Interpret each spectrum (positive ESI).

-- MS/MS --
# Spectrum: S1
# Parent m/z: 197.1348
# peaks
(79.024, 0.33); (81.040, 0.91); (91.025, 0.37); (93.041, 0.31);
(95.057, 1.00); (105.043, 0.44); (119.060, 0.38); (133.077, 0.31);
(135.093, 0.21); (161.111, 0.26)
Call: Formula: undetermined. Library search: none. It comes off at 4.0 min.

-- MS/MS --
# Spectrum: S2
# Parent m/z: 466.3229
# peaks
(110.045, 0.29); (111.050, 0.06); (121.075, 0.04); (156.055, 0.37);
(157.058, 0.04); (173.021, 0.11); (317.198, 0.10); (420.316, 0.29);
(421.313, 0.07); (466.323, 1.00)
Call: Precursor loses CH2O2 to 420.316. Low-mass fragments fit 156.055 C9H6N3+, 121.075 C7H9N2+. Formula: undetermined. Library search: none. It comes off at 3.9 min.

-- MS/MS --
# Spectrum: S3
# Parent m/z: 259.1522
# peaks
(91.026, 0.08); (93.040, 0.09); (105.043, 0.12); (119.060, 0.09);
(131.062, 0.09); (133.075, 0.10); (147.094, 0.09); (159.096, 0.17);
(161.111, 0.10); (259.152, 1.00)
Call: Low-mass fragments fit 119.060 C7H7N2+. Formula: undetermined. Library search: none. It comes off at 4.6 min.

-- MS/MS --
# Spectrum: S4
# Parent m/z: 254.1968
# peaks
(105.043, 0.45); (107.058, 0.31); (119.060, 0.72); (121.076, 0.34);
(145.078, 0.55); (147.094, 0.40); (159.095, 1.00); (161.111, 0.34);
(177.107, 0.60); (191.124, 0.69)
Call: Low-mass fragments fit 121.076 C7H9N2+. Formula: undetermined. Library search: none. It comes off at 4.6 min.

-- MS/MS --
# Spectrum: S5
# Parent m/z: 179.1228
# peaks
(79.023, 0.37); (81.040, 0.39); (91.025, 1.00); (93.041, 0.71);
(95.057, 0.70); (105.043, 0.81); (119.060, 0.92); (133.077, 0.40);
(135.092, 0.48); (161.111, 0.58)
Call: Formula: undetermined. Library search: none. It comes off at 3.9 min.

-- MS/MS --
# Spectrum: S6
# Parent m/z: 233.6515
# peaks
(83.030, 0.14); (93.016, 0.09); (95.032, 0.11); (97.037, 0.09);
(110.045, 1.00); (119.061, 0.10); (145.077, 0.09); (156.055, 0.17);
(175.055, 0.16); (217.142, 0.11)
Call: Formula: undetermined. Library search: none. It comes off at 3.9 min.

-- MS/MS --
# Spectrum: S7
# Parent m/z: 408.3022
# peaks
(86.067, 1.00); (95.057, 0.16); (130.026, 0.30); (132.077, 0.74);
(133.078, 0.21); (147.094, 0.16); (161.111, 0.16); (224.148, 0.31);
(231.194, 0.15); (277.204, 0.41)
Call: Formula: undetermined. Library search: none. It comes off at 4.3 min.

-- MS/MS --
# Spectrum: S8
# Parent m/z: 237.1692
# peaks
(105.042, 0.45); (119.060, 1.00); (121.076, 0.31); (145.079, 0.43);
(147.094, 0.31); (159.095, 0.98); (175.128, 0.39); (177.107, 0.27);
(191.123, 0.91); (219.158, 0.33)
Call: Precursor loses H2O to 219.158. Low-mass fragments fit 121.076 C7H9N2+, 119.060 C7H7N2+. Formula: undetermined. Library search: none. It comes off at 9.8 min.

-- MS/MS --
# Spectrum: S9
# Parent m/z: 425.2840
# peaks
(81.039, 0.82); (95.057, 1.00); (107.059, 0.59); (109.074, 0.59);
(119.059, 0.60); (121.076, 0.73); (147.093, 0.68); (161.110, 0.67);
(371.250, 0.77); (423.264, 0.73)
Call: Low-mass fragments fit 121.076 C7H9N2+. Formula: undetermined. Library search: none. It comes off at 4.9 min.

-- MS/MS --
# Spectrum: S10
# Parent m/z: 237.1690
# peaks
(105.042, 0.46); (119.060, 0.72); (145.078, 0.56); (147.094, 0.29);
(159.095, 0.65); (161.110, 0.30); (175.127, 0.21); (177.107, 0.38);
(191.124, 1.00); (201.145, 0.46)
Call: Low-mass fragments fit 119.060 C7H7N2+. Formula: undetermined. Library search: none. It comes off at 5.4 min.

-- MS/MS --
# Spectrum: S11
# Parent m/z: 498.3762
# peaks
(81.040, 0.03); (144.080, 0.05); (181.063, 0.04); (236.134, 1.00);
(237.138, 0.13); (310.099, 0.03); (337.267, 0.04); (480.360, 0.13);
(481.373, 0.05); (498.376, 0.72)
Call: Best ion formula, uncertain: C35H48NO+. May be an in-source fragment. Some main peaks are unassigned, so the spectrum may be mixed. It comes off at 7.1 min.

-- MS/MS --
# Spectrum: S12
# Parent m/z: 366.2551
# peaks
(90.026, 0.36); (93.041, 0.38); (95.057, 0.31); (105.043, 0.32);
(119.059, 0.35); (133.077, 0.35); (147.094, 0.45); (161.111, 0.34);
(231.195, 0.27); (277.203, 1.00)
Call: Formula: undetermined. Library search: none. It comes off at 3.9 min.

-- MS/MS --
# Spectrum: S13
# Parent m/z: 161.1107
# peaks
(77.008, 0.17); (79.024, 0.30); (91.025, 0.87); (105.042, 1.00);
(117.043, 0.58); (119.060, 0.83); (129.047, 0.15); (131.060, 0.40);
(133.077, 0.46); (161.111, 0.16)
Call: Formula: undetermined. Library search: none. It comes off at 4.0 min.

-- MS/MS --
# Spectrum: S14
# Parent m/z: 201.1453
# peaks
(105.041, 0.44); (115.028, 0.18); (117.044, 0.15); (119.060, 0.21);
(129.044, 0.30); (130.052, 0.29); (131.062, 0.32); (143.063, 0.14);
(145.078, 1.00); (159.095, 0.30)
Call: Formula: undetermined. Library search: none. It comes off at 4.0 min.

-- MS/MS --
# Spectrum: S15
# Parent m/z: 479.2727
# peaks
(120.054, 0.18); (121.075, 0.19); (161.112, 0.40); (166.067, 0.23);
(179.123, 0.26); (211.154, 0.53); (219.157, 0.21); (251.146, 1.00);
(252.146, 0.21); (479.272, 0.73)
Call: Low-mass fragments fit 121.075 C7H9N2+. Formula: undetermined. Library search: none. It comes off at 4.5 min.

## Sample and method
Species named by the depositors: Several mushrooms species
Mass spectrometer: impact HD
Material: mushroom fruiting body tissue
Extract: methanol
Setting: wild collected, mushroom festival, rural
Study: Mount Pisgah Mushrooms 2019 Samples
